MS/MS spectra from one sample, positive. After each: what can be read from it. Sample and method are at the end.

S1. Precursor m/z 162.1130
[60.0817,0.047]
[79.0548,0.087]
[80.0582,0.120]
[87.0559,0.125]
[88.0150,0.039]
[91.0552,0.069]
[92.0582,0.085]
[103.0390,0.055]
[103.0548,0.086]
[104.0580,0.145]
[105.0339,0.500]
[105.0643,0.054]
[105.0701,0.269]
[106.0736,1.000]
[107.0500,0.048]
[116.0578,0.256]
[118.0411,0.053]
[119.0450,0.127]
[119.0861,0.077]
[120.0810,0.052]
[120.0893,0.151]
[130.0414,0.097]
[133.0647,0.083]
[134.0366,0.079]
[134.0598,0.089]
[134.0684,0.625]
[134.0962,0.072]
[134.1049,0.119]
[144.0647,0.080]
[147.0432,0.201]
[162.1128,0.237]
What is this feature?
The ion is C7H16NO3+. This scan alone may not settle the call. Much of the strong signal is not assigned to this ion. Retention time: 277 s.

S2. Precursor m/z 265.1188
[67.0549,0.119] "C5H7+ loss of C8H10N2O4"
[71.0497,0.166] "C4H7O+ loss of C9H10N2O3"
[79.0548,0.119] "C6H7+ from *c1ccccc1"
[81.0704,0.155] "C6H9+ loss of C7H8N2O4"
[91.0547,0.163] "C7H7+ benzyl/tropylium"
[93.0703,0.211] "C7H9+ from *Cc1ccccc1"
[95.0496,0.168] "C6H7O+ loss of C7H10N2O3"
[95.0860,0.170] "C7H11+ loss of C6H6N2O4"
[99.0445,0.733] "C5H7O2+ loss of C8H10N2O2"
[105.0703,0.222] "C8H9+ loss of C5H8N2O4"
[107.0858,0.157] "C8H11+ loss of C5H6N2O4"
[109.0650,0.153] "C7H9O+ loss of C6H8N2O3"
[117.0701,0.151] "C9H9+ loss of C4H8N2O4"
[119.0858,0.262] "C9H11+ loss of C4H6N2O4"
[121.0650,0.114] "C8H9O+ from *C(=O)Cc1ccccc1"
[121.1014,0.141] "C9H13+ loss of C4H4N2O4"
[123.0807,0.137] "C8H11O+ loss of C5H6N2O3"
[131.0855,0.110] "C10H11+ loss of C3H6N2O4"
[133.1013,0.143] "C10H13+ loss of C3H4N2O4"
[135.0805,0.104] "C9H11O+ loss of C4H6N2O3"
[145.0649,0.235] "C10H9O+ loss of C3H8N2O3"
[145.1011,0.110] "C11H13+ loss of C2H4N2O4"
[147.0806,0.294] "C10H11O+ loss of C3H6N2O3"
[161.0962,0.444] "C11H13O+ loss of C2H4N2O3"
[167.0704,0.139] "C9H11O3+ loss of C4H6N2O"
[173.0598,0.259] "C11H9O2+ loss of C2H8N2O2"
[187.1118,0.109]
[189.0912,0.236] "C12H13O2+ loss of CH4N2O2"
[190.0627,0.149] "C11H10O3+•"
[205.0858,0.308] "C12H13O3+ loss of CH4N2O"
[205.1221,0.167]
[207.1016,1.000] "C12H15O3+ loss of CH2N2O"
[217.0859,0.133]
[229.1223,0.146]
[247.0957,0.103]
[247.1326,0.315]
What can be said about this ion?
[M+H]+ of C13H16N2O4, probably Phenylacetylglutamine, NC(=O)CCC(NC(=O)Cc1ccccc1)C(=O)O. Class: Carboxylic acids and derivatives. This scan alone may not settle the call. Estimated probability 0.75. Retention time: 278 s.
Candidates for C13H16N2O4 [M+H]+, with the chance of each: Phenylacetylglutamine, NC(=O)CCC(NC(=O)Cc1ccccc1)C(=O)O (75%); not listed (25%)

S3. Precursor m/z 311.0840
[55.0550,0.358] "C4H7+"
[67.0549,0.526] "C5H7+"
[69.0341,0.341] "C4H5O+"
[69.0705,0.296] "C5H9+"
[71.0497,0.303] "C4H7O+"
[79.0548,0.400] "C6H7+"
[81.0705,0.709] "C6H9+"
[83.0497,0.267] "C5H7O+"
[91.0546,0.253] "C7H7+"
[93.0703,0.620] "C7H9+"
[95.0496,0.279] "C6H7O+"
[95.0860,0.634] "C7H11+"
[97.0652,0.294] "C6H9O+"
[99.0444,0.354] "C5H7O2+"
[99.0808,0.260] "C6H11O+"
[105.0703,0.418] "C8H9+"
[107.0858,0.648] "C8H11+"
[109.0651,0.300] "C7H9O+"
[109.1015,0.429] "C8H13+"
[111.0807,0.250] "C7H11O+"
[119.0857,0.428] "C9H11+ loss of C3H4N4O4S"
[121.1013,0.364] "C9H13+ loss of C3H2N4O4S"
[123.0807,0.449] "C8H11O+ loss of C4H4N4O3S"
[125.0962,0.684] "C8H13O+ loss of C4H2N4O3S"
[133.1013,0.330] "C10H13+ loss of C2H2N4O4S"
[137.0598,0.395] "C8H9O2+ loss of C4H6N4O2S"
[149.0962,0.295] "C10H13O+ loss of C2H2N4O3S"
[151.1117,0.260] "C10H15O+ loss of C2N4O3S"
[193.1588,0.279]
[211.1692,0.264]
[251.1064,0.298]
[275.2003,0.617]
[279.1008,0.253]
[293.1747,0.302]
[293.2106,1.000]
[311.0876,0.323]
Best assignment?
Ion formula probably C12H15N4O4S+. This scan alone may not settle the call. Estimated probability 0.55. Retention time: 277 s.

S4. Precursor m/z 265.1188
[67.0549,0.315] "C5H7+ loss of C8H10N2O4"
[71.0497,0.360] "C4H7O+ loss of C9H10N2O3"
[79.0548,0.339] "C6H7+ loss of C7H10N2O4"
[81.0705,0.439] "C6H9+ loss of C7H8N2O4"
[91.0546,0.355] "C7H7+ loss of C6H10N2O4"
[93.0703,0.448] "C7H9+ loss of C6H8N2O4"
[95.0495,0.474] "C6H7O+ loss of C7H10N2O3"
[95.0860,0.431] "C7H11+ loss of C6H6N2O4"
[99.0445,0.908] "C5H7O2+ loss of C8H10N2O2"
[105.0702,0.506] "C8H9+ loss of C5H8N2O4"
[107.0495,0.282] "C7H7O+ loss of C6H10N2O3"
[107.0858,0.320] "C8H11+ loss of C5H6N2O4"
[109.0650,0.448] "C7H9O+ loss of C6H8N2O3"
[117.0701,0.394] "C9H9+ loss of C4H8N2O4"
[119.0857,0.654] "C9H11+ loss of C4H6N2O4"
[121.1014,0.362] "C9H13+ loss of C4H4N2O4"
[123.0806,0.327] "C8H11O+ loss of C5H6N2O3"
[133.1014,0.277] "C10H13+ loss of C3H4N2O4"
[135.0804,0.293] "C9H11O+ loss of C4H6N2O3"
[145.0648,0.618] "C10H9O+ loss of C3H8N2O3"
[145.1013,0.315] "C11H13+ loss of C2H4N2O4"
[147.0804,0.598] "C10H11O+ loss of C3H6N2O3"
[159.0802,0.270] "C11H11O+ loss of C2H6N2O3"
[159.1166,0.303] "C12H15+ loss of CH2N2O4"
[161.0960,0.530] "C11H13O+ loss of C2H4N2O3"
[167.0702,0.348] "C9H11O3+ loss of C4H6N2O"
[173.0597,0.863] "C11H9O2+ loss of C2H8N2O2"
[189.0910,0.377] "C12H13O2+ loss of CH4N2O2"
[190.0622,0.321] "C11H10O3+•"
[205.0859,0.874] "C12H13O3+ loss of CH4N2O"
[205.1221,0.408]
[207.1015,1.000] "C12H15O3+ loss of CH2N2O"
[217.0856,0.362]
[229.1223,0.294]
[247.1328,0.834]
[247.1692,0.293]
Which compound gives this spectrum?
Ion formula probably C13H17N2O4+. Estimated probability 0.60. Retention time: 278 s.

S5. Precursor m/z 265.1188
[67.0549,0.290] "C5H7+ loss of C8H10N2O4"
[79.0548,0.299] "C6H7+ loss of C7H10N2O4"
[81.0704,0.411] "C6H9+ loss of C7H8N2O4"
[91.0546,0.327] "C7H7+ loss of C6H10N2O4"
[93.0703,0.507] "C7H9+ loss of C6H8N2O4"
[95.0496,0.379] "C6H7O+ loss of C7H10N2O3"
[95.0859,0.344] "C7H11+ loss of C6H6N2O4"
[99.0444,0.411] "C5H7O2+ loss of C8H10N2O2"
[105.0702,0.393] "C8H9+ loss of C5H8N2O4"
[107.0493,0.290] "C7H7O+ loss of C6H10N2O3"
[107.0858,0.343] "C8H11+ loss of C5H6N2O4"
[109.0651,0.415] "C7H9O+ loss of C6H8N2O3"
[117.0700,0.451] "C9H9+ loss of C4H8N2O4"
[119.0857,0.403] "C9H11+ loss of C4H6N2O4"
[121.0650,0.285] "C8H9O+ loss of C5H8N2O3"
[121.1013,0.306] "C9H13+ loss of C4H4N2O4"
[123.0806,0.303] "C8H11O+ loss of C5H6N2O3"
[131.0857,0.235] "C10H11+ loss of C3H6N2O4"
[135.0805,0.295] "C9H11O+ loss of C4H6N2O3"
[145.0648,0.837] "C10H9O+ loss of C3H8N2O3"
[145.1012,0.255] "C11H13+ loss of C2H4N2O4"
[147.0804,0.252] "C10H11O+ loss of C3H6N2O3"
[149.0598,0.296] "C9H9O2+ loss of C4H8N2O2"
[149.0963,0.284] "C10H13O+ loss of C3H4N2O3"
[159.0804,0.264] "C11H11O+ loss of C2H6N2O3"
[159.1167,0.248] "C12H15+ loss of CH2N2O4"
[161.0962,0.287] "C11H13O+ loss of C2H4N2O3"
[167.0703,0.429] "C9H11O3+ loss of C4H6N2O"
[173.0597,0.840] "C11H9O2+ loss of C2H8N2O2"
[190.0624,0.429] "C11H10O3+•"
[205.0858,1.000] "C12H13O3+ loss of CH4N2O"
[205.1221,0.339]
[207.1012,0.231] "C12H15O3+ loss of CH2N2O"
[217.0860,0.439]
[247.0965,0.323]
[247.1325,0.514]
Which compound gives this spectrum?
Ion formula probably C13H17N2O4+. Estimated probability 0.60. Retention time: 276 s.

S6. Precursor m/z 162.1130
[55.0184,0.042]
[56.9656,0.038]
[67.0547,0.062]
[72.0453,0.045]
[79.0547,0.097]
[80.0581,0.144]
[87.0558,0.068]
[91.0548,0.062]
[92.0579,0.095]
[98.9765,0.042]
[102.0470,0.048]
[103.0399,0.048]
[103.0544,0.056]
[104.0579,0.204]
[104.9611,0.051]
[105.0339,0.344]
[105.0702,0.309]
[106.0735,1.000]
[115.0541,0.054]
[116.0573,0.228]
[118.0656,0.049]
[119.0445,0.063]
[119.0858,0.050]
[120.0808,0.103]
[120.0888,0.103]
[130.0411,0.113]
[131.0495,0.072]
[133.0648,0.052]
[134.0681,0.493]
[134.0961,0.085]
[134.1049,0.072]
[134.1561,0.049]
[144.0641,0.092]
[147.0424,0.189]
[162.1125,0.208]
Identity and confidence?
The ion is C7H16NO3+. This scan alone may not settle the call. Much of the strong signal is not assigned to this ion. Retention time: 278 s.

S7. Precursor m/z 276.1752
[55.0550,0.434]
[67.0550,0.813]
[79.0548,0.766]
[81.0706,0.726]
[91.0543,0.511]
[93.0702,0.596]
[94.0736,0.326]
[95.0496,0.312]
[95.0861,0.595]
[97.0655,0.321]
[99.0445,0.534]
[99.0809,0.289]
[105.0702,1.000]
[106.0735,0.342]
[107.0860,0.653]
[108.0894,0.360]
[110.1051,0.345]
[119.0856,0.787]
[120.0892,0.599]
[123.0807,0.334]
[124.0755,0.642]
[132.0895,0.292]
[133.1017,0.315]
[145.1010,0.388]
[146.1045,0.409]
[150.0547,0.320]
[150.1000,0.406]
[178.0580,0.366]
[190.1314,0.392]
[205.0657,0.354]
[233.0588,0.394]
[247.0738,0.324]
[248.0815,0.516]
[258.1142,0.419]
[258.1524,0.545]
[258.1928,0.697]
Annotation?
Ion formula probably C20H22N+. Retention time: 279 s.

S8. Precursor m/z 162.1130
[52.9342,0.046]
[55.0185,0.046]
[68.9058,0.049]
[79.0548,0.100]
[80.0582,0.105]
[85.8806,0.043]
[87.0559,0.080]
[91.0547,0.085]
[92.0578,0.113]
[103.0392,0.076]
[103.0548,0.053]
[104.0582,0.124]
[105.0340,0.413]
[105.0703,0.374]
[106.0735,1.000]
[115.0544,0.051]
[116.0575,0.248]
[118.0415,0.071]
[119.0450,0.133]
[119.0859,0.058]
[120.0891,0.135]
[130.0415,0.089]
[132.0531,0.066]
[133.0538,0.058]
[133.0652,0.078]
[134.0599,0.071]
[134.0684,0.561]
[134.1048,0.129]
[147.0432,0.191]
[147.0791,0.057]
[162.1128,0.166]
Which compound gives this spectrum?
The ion is C7H16NO3+. This scan alone may not settle the call. Much of the strong signal is not assigned to this ion. Retention time: 278 s.

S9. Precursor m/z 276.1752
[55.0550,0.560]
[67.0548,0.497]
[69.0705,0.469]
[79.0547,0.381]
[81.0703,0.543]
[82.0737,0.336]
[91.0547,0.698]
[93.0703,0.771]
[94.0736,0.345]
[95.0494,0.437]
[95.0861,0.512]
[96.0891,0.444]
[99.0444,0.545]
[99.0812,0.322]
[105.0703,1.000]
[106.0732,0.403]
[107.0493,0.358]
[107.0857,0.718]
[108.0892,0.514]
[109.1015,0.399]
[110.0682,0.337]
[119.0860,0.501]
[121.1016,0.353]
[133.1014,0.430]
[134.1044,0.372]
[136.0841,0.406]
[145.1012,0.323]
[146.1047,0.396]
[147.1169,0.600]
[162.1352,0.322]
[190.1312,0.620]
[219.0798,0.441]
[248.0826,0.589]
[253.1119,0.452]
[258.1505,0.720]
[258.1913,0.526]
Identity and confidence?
The ion is C20H22N+. This scan alone may not settle the call. Retention time: 277 s.

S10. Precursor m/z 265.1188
[67.0549,0.322] "C5H7+ loss of C8H10N2O4"
[71.0497,0.292] "C4H7O+ loss of C9H10N2O3"
[79.0548,0.363] "C6H7+ loss of C7H10N2O4"
[81.0704,0.538] "C6H9+ loss of C7H8N2O4"
[85.0652,0.283] "C5H9O+ loss of C8H8N2O3"
[91.0547,0.353] "C7H7+ loss of C6H10N2O4"
[93.0703,0.670] "C7H9+ loss of C6H8N2O4"
[95.0495,0.450] "C6H7O+ loss of C7H10N2O3"
[95.0859,0.382] "C7H11+ loss of C6H6N2O4"
[99.0444,0.537] "C5H7O2+ loss of C8H10N2O2"
[105.0702,0.419] "C8H9+ loss of C5H8N2O4"
[107.0858,0.374] "C8H11+ loss of C5H6N2O4"
[109.0651,0.416] "C7H9O+ loss of C6H8N2O3"
[117.0702,0.480] "C9H9+ loss of C4H8N2O4"
[119.0858,0.432] "C9H11+ loss of C4H6N2O4"
[121.1013,0.445] "C9H13+ loss of C4H4N2O4"
[123.0805,0.317] "C8H11O+ loss of C5H6N2O3"
[131.0857,0.315] "C10H11+ loss of C3H6N2O4"
[135.0806,0.292] "C9H11O+ loss of C4H6N2O3"
[145.0648,0.817] "C10H9O+ loss of C3H8N2O3"
[145.1012,0.300] "C11H13+ loss of C2H4N2O4"
[147.0806,0.299] "C10H11O+ loss of C3H6N2O3"
[149.0962,0.311] "C10H13O+ loss of C3H4N2O3"
[159.1167,0.305] "C12H15+ loss of CH2N2O4"
[161.0961,0.283] "C11H13O+ loss of C2H4N2O3"
[167.0703,0.398] "C9H11O3+ loss of C4H6N2O"
[173.0597,0.882] "C11H9O2+ loss of C2H8N2O2"
[190.0623,0.459] "C11H10O3+•"
[205.0856,1.000] "C12H13O3+ loss of CH4N2O"
[205.1219,0.423]
[207.1013,0.301] "C12H15O3+ loss of CH2N2O"
[217.0858,0.444]
[229.1223,0.302]
[247.0966,0.282]
[247.1327,0.772]
[247.1696,0.336]
Best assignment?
Ion formula probably C13H17N2O4+. Estimated probability 0.60. Retention time: 277 s.

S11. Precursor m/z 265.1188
[67.0549,0.365] "C5H7+ loss of C8H10N2O4"
[79.0548,0.363] "C6H7+ loss of C7H10N2O4"
[81.0704,0.436] "C6H9+ loss of C7H8N2O4"
[85.0653,0.306] "C5H9O+ loss of C8H8N2O3"
[91.0547,0.382] "C7H7+ loss of C6H10N2O4"
[93.0704,0.555] "C7H9+ loss of C6H8N2O4"
[95.0496,0.604] "C6H7O+ loss of C7H10N2O3"
[95.0860,0.521] "C7H11+ loss of C6H6N2O4"
[99.0444,0.600] "C5H7O2+ loss of C8H10N2O2"
[105.0701,0.434] "C8H9+ loss of C5H8N2O4"
[107.0858,0.382] "C8H11+ loss of C5H6N2O4"
[109.0651,0.466] "C7H9O+ loss of C6H8N2O3"
[117.0701,0.461] "C9H9+ loss of C4H8N2O4"
[119.0857,0.643] "C9H11+ loss of C4H6N2O4"
[121.1014,0.384] "C9H13+ loss of C4H4N2O4"
[123.0806,0.426] "C8H11O+ loss of C5H6N2O3"
[131.0856,0.299] "C10H11+ loss of C3H6N2O4"
[135.0806,0.305] "C9H11O+ loss of C4H6N2O3"
[145.0648,0.803] "C10H9O+ loss of C3H8N2O3"
[147.0804,0.417] "C10H11O+ loss of C3H6N2O3"
[149.0961,0.272] "C10H13O+ loss of C3H4N2O3"
[159.0805,0.283] "C11H11O+ loss of C2H6N2O3"
[161.0963,0.393] "C11H13O+ loss of C2H4N2O3"
[167.0706,0.407] "C9H11O3+ loss of C4H6N2O"
[173.0598,0.858] "C11H9O2+ loss of C2H8N2O2"
[187.1118,0.384]
[189.0910,0.306] "C12H13O2+ loss of CH4N2O2"
[190.0624,0.433] "C11H10O3+•"
[205.0858,1.000] "C12H13O3+ loss of CH4N2O"
[205.1222,0.403]
[207.1014,0.407] "C12H15O3+ loss of CH2N2O"
[217.0859,0.431]
[229.1222,0.289]
[247.0962,0.294]
[247.1327,0.781]
[247.1689,0.394]
Annotation?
Ion formula probably C13H17N2O4+. Estimated probability 0.60. Retention time: 277 s.

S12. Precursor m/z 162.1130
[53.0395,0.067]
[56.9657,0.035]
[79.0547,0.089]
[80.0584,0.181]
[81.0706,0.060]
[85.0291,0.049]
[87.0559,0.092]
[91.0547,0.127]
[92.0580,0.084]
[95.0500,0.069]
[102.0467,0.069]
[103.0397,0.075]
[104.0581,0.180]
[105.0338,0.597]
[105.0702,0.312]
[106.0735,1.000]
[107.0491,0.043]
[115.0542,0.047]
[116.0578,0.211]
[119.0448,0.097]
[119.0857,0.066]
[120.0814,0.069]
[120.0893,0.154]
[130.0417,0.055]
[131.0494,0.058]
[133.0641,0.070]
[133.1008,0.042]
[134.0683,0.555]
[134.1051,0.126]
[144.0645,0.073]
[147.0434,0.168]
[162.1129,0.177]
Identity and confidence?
The ion is C7H16NO3+. This scan alone may not settle the call. Much of the strong signal is not assigned to this ion. Retention time: 276 s.

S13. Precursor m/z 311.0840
[55.0550,0.432] "C4H7+"
[67.0549,0.577] "C5H7+"
[69.0341,0.416] "C4H5O+"
[69.0705,0.321] "C5H9+"
[71.0497,0.380] "C4H7O+"
[79.0548,0.507] "C6H7+"
[81.0704,0.736] "C6H9+"
[83.0496,0.326] "C5H7O+"
[91.0546,0.324] "C7H7+"
[93.0703,0.707] "C7H9+"
[95.0495,0.350] "C6H7O+"
[95.0859,0.760] "C7H11+"
[97.0652,0.314] "C6H9O+"
[99.0445,0.436] "C5H7O2+"
[99.0808,0.312] "C6H11O+"
[105.0702,0.492] "C8H9+"
[107.0858,0.862] "C8H11+"
[109.0651,0.350] "C7H9O+"
[109.1015,0.495] "C8H13+"
[111.0807,0.294] "C7H11O+"
[119.0857,0.453] "C9H11+ loss of C3H4N4O4S"
[121.1014,0.381] "C9H13+ loss of C3H2N4O4S"
[123.0806,0.592] "C8H11O+ loss of C4H4N4O3S"
[125.0962,0.884] "C8H13O+ loss of C4H2N4O3S"
[127.1118,0.325]
[133.1013,0.420] "C10H13+ loss of C2H2N4O4S"
[137.0599,0.384] "C8H9O2+ loss of C4H6N4O2S"
[149.0961,0.402] "C10H13O+ loss of C2H2N4O3S"
[155.1066,0.333] "C9H15O2+ loss of C3N4O2S"
[165.1275,0.285]
[211.1695,0.292]
[251.1061,0.289]
[275.2002,0.717]
[293.1745,0.433]
[293.2105,1.000]
[311.0873,0.351]
Identity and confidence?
Ion formula probably C12H15N4O4S+. This scan alone may not settle the call. Estimated probability 0.53. Retention time: 277 s.
Candidates for C12H14N4O4S [M+H]+, with the chance of each: Sulfadimethoxine, COc1cc(NS(=O)(=O)c2ccc(N)cc2)nc(OC)n1 (17%); Sulfadoxine, COc1ncnc(NS(=O)(=O)c2ccc(N)cc2)c1OC (5%); not listed (78%)

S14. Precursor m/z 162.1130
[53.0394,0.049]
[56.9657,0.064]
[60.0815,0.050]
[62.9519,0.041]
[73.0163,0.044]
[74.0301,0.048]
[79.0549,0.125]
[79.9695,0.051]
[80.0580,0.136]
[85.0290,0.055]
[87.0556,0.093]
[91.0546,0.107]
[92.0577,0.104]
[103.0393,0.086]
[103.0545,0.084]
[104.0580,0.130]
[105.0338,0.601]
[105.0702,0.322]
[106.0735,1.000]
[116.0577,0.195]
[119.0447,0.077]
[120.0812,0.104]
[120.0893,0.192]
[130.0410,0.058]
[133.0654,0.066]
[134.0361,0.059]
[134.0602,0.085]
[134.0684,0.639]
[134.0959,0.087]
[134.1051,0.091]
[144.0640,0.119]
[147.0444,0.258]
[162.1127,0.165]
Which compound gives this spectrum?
The ion is C7H16NO3+. This scan alone may not settle the call. Much of the strong signal is not assigned to this ion. Retention time: 276 s.

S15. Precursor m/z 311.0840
[55.0550,0.405] "C4H7+"
[67.0549,0.564] "C5H7+"
[69.0342,0.438] "C4H5O+"
[69.0705,0.324] "C5H9+"
[71.0498,0.456] "C4H7O+"
[79.0548,0.434] "C6H7+"
[81.0704,0.729] "C6H9+"
[83.0496,0.314] "C5H7O+"
[91.0547,0.308] "C7H7+"
[93.0703,0.661] "C7H9+"
[95.0495,0.366] "C6H7O+"
[95.0859,0.755] "C7H11+"
[97.0653,0.359] "C6H9O+"
[99.0445,0.520] "C5H7O2+"
[99.0808,0.321] "C6H11O+"
[105.0702,0.549] "C8H9+"
[107.0858,0.939] "C8H11+"
[109.0651,0.409] "C7H9O+"
[109.1015,0.475] "C8H13+"
[119.0857,0.457] "C9H11+ loss of C3H4N4O4S"
[121.1014,0.436] "C9H13+ loss of C3H2N4O4S"
[123.0807,0.633] "C8H11O+ loss of C4H4N4O3S"
[125.0962,0.921] "C8H13O+ loss of C4H2N4O3S"
[127.1119,0.349]
[133.1013,0.372] "C10H13+ loss of C2H2N4O4S"
[137.0598,0.402] "C8H9O2+ loss of C4H6N4O2S"
[147.1168,0.337]
[149.0961,0.335] "C10H13O+ loss of C2H2N4O3S"
[151.1117,0.329] "C10H15O+ loss of C2N4O3S"
[155.1067,0.369] "C9H15O2+ loss of C3N4O2S"
[193.1587,0.354]
[211.1690,0.346]
[275.2004,0.857]
[293.1747,0.319]
[293.2106,1.000]
[311.0878,0.444]
Identity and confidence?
Ion formula probably C12H15N4O4S+. This scan alone may not settle the call. Estimated probability 0.61. Retention time: 276 s.

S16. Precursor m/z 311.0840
[55.0550,0.458] "C4H7+"
[67.0549,0.553] "C5H7+"
[69.0341,0.377] "C4H5O+"
[69.0706,0.371] "C5H9+"
[71.0498,0.439] "C4H7O+"
[79.0548,0.501] "C6H7+"
[81.0704,0.752] "C6H9+"
[91.0547,0.381] "C7H7+"
[93.0703,0.693] "C7H9+"
[95.0496,0.360] "C6H7O+"
[95.0860,0.696] "C7H11+"
[97.0652,0.304] "C6H9O+"
[99.0445,0.453] "C5H7O2+"
[99.0809,0.312] "C6H11O+"
[105.0703,0.530] "C8H9+"
[107.0858,0.876] "C8H11+"
[109.0651,0.355] "C7H9O+"
[109.1015,0.415] "C8H13+"
[111.0807,0.312] "C7H11O+"
[119.0857,0.432] "C9H11+ loss of C3H4N4O4S"
[121.1014,0.399] "C9H13+ loss of C3H2N4O4S"
[123.0806,0.537] "C8H11O+ loss of C4H4N4O3S"
[125.0963,0.903] "C8H13O+ loss of C4H2N4O3S"
[127.1118,0.372]
[133.1013,0.426] "C10H13+ loss of C2H2N4O4S"
[137.0599,0.478] "C8H9O2+ loss of C4H6N4O2S"
[149.0961,0.372] "C10H13O+ loss of C2H2N4O3S"
[151.1118,0.335] "C10H15O+ loss of C2N4O3S"
[167.1066,0.325] "C10H15O2+ loss of C2N4O2S"
[193.1588,0.343]
[211.1689,0.299]
[251.1066,0.327]
[275.2001,0.718]
[293.1747,0.336]
[293.2105,1.000]
[311.0875,0.402]
Which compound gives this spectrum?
Ion formula probably C12H15N4O4S+. This scan alone may not settle the call. Estimated probability 0.63. Retention time: 276 s.

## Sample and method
Source given for the study: chemicals
Acquired on: Q Exactive Plus
Preparation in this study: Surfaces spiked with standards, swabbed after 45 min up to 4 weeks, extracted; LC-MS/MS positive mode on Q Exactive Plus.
Setting: Metal surface
Time: 10080 min
Dose: 10 uM
Material: carnitine
Dataset: Swabbing Project Massive Documents data
Tags: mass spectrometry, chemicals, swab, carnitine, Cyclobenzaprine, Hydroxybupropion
